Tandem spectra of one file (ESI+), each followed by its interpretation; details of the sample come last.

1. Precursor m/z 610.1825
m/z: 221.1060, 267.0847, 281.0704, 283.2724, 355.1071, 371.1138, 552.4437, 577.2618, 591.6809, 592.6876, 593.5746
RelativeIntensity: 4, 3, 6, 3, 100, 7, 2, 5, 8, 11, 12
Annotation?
Reads as siloxane background ion. A better scan would help confirm this. Estimated probability 0.93. RT 79.7 min.

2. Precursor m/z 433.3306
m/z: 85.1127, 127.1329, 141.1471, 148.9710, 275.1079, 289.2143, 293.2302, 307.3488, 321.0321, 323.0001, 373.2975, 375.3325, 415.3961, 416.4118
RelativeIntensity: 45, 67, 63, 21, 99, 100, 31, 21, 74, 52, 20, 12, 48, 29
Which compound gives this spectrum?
Tentative composition C27H45O4+. Some main peaks are unassigned, so the spectrum may be mixed. RT 79.5 min.

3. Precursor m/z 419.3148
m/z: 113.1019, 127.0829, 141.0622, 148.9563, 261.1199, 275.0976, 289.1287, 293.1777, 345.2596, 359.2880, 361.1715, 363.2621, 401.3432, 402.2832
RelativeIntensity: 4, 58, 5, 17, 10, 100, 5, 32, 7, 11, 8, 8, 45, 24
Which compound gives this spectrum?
Tentative composition C26H43O4+. A better scan would help confirm this. Some main peaks are unassigned, so the spectrum may be mixed. RT 78.3 min.

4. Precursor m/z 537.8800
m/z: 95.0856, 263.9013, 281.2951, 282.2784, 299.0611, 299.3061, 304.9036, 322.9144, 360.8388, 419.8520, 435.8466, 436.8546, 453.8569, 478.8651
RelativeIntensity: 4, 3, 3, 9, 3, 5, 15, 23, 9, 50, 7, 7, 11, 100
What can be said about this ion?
Reads as inorganic or metal-containing ion. Estimated probability 0.80. RT 78.5 min.

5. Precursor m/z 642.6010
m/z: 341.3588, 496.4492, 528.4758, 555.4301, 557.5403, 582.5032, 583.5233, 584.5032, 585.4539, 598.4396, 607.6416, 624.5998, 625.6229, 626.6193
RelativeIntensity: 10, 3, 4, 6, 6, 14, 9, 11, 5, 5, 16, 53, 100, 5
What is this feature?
Tentative composition C39H80NO5+. RT 79.0 min.

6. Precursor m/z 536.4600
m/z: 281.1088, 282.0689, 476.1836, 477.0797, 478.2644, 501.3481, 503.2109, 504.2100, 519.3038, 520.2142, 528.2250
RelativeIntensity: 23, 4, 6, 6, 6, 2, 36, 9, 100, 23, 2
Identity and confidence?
Reads as siloxane background ion. A better scan would help confirm this. Estimated probability 0.93. RT 79.0 min.

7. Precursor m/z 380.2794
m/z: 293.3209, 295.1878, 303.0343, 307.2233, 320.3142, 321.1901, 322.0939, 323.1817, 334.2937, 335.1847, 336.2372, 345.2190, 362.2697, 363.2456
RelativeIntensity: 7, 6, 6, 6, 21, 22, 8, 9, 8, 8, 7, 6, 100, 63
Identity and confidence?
Ion C22H38NO4+, likely [M+H]+ of C22H37NO4; structure open. RT 78.9 min.

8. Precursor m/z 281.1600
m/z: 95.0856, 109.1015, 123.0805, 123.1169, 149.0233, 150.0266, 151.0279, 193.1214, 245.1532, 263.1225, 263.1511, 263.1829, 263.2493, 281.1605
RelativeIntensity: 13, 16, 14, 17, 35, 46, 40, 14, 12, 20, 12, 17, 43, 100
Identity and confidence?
Mass differences fit H2O to 263.1511. No confident formula. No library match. RT 79.1 min.

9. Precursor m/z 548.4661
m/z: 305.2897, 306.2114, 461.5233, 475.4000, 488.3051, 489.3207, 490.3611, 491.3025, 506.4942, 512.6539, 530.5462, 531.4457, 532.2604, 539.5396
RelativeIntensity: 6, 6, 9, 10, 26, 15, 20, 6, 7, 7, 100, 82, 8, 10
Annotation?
Tentative composition C34H62NO4+. RT 79.2 min.

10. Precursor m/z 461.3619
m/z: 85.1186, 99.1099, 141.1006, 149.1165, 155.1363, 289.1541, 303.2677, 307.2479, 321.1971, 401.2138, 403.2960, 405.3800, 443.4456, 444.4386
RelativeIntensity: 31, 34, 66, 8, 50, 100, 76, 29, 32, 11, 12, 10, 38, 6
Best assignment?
The ion is C29H49O4+. A better scan would help confirm this. Some main peaks are unassigned, so the spectrum may be mixed. RT 78.2 min.

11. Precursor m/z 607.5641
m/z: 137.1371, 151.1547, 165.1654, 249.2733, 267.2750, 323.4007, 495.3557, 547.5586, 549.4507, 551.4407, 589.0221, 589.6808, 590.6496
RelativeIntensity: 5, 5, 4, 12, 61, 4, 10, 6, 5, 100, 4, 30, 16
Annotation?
The ion is C39H75O4+. A better scan would help confirm this. RT 78.5 min.

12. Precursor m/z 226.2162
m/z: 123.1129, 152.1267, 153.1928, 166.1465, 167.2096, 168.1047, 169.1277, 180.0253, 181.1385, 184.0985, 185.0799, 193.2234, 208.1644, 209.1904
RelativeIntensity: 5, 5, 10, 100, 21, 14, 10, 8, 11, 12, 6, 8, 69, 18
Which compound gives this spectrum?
Tentative composition C14H28NO+. Some main peaks are unassigned, so the spectrum may be mixed. RT 78.2 min.

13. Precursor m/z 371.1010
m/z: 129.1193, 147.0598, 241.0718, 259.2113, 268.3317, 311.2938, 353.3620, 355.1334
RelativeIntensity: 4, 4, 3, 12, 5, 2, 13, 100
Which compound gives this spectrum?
Reads as siloxane background ion. A better scan would help confirm this. Estimated probability 0.93. RT 78.1 min.

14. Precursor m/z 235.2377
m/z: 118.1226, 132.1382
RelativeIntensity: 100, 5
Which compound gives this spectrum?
The ion is C12H31N2O2+. A better scan would help confirm this. Estimated probability 0.95. RT 78.9 min.
Annotated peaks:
118.1226: C6H16NO+
132.1382: C7H18NO+

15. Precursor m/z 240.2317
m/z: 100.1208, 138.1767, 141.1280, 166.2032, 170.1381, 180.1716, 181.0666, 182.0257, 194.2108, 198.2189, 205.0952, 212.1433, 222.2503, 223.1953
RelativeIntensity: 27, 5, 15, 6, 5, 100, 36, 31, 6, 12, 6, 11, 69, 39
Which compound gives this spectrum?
Tentative composition C15H30NO+. Some main peaks are unassigned, so the spectrum may be mixed. RT 79.2 min.

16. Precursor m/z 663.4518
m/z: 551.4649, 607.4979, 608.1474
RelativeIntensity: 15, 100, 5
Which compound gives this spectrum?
The ion is C42H64O4P+. A better scan would help confirm this. Some main peaks are unassigned, so the spectrum may be mixed. RT 79.3 min.

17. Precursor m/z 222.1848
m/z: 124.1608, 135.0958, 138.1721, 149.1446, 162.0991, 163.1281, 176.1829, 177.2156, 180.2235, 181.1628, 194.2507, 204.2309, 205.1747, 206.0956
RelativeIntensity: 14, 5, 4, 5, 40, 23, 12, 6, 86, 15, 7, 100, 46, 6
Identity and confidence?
Tentative composition C14H24NO+. Some main peaks are unassigned, so the spectrum may be mixed. RT 78.6 min.

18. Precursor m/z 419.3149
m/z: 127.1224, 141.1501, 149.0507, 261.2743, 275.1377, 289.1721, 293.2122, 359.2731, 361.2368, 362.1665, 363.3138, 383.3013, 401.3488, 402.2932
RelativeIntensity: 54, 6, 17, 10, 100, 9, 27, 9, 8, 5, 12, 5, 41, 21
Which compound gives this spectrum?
Tentative composition C26H43O4+. A better scan would help confirm this. Some main peaks are unassigned, so the spectrum may be mixed. RT 79.4 min.

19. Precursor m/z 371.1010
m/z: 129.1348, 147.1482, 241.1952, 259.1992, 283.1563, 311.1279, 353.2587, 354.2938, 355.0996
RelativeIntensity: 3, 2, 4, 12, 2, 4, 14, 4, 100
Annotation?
Reads as siloxane background ion. A better scan would help confirm this. Estimated probability 0.93. RT 79.2 min.

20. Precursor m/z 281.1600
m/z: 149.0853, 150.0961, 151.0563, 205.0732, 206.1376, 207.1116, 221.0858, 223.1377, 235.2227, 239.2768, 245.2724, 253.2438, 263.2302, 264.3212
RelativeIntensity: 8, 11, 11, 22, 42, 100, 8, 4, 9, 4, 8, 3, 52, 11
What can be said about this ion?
Tentative composition C13H21N4O3+. Estimated probability 0.68. RT 78.1 min.
Annotated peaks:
205.0732: C11H11NO3+•
207.1116: C11H15N2O2+ (C2H6N2O lost)

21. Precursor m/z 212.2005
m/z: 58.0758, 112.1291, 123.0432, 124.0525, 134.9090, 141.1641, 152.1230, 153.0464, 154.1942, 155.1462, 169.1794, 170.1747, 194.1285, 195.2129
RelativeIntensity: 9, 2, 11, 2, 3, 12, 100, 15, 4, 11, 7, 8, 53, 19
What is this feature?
Tentative composition C13H26NO+. Some main peaks are unassigned, so the spectrum may be mixed. RT 78.9 min.

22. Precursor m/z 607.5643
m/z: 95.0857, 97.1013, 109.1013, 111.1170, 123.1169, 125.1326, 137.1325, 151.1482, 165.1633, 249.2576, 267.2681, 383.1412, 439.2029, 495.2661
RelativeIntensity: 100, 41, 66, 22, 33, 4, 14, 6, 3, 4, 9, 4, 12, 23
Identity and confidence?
The ion is C39H75O4+. Estimated probability 1.00. RT 79.5 min.
Annotated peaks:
95.0857: C7H11+
97.1013: C7H13+
109.1013: C8H13+
111.1170: C8H15+
123.1169: C9H15+
125.1326: C9H17+
137.1325: C10H17+
151.1482: C11H19+
267.2681: C18H35O+

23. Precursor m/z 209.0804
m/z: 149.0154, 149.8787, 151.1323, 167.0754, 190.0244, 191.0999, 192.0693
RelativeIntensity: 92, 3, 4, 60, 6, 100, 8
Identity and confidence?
The ion is C11H13O4+. A better scan would help confirm this. Some main peaks are unassigned, so the spectrum may be mixed. RT 79.1 min.

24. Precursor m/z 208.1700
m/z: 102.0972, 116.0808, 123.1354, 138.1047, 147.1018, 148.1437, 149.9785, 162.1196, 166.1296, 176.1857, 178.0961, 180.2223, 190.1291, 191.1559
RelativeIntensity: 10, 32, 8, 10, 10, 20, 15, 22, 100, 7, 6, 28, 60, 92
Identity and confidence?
No confident formula. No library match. RT 78.0 min.

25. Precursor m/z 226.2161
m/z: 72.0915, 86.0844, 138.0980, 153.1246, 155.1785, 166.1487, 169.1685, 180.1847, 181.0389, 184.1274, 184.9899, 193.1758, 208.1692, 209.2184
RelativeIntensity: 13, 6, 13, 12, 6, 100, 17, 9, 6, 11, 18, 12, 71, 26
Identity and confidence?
The ion is C14H28NO+. A better scan would help confirm this. Some main peaks are unassigned, so the spectrum may be mixed. RT 79.2 min.

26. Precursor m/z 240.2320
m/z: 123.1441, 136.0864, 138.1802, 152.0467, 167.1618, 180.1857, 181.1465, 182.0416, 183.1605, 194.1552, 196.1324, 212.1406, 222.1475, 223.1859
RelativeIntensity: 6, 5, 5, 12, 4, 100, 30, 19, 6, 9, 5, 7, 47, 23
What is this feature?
Tentative composition C15H30NO+. RT 78.2 min.

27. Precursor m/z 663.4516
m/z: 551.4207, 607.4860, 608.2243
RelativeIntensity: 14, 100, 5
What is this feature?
The ion is C42H64O4P+. A better scan would help confirm this. Some main peaks are unassigned, so the spectrum may be mixed. RT 78.3 min.

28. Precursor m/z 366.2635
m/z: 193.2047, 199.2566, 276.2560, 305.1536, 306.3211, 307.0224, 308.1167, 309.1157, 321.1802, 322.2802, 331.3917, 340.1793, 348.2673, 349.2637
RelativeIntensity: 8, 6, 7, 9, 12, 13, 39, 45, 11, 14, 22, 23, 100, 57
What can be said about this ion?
Tentative composition C21H36NO4+. Some main peaks are unassigned, so the spectrum may be mixed. RT 78.8 min.

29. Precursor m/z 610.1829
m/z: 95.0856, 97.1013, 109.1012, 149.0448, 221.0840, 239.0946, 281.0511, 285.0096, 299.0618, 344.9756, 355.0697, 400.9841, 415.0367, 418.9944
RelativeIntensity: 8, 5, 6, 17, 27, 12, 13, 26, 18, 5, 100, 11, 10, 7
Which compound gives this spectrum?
Fragments with one fitting formula: 109.1012 C8H13+, 97.1013 C7H13+, 95.0856 C7H11+. No confident formula. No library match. RT 78.7 min.

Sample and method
Organism: Mus musculus; MERS coronavirus
Mass spectrometer: LTQ Orbitrap Velos
Time: day 7
Dose: 5x10^4 pfu
Treatment: icMERS-CoV MA1 infection, 5x10^4 pfu
Method: lipidomics LC-MS/MS positive mode, LTQ Orbitrap Velos, HSS T3
Strain: C57BL/6J-hDPP4
Material: lung
Dataset: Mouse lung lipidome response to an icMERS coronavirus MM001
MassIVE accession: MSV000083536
